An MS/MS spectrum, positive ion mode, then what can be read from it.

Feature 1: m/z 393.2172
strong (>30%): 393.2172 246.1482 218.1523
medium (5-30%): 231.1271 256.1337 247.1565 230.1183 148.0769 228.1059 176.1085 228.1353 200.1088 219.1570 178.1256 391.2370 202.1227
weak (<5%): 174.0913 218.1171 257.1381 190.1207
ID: Tentative composition C24H29N2O3+. Retention 5.6 min.

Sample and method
Source given for the study: food metagenome
Instrument: maXis
Preparation in this study: Standard ethanol extraction of liquid foods; C18 reversed-phase UHPLC on a Bruker maXis Impact, positive polarity data-dependent MS/MS.
Method: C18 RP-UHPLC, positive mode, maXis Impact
Extract: ethanol
Study: GFOP - Food - Plate8 normalLQ
Keywords: Global FoodOmics, GFOP, food, beverage, liquid, metabolome
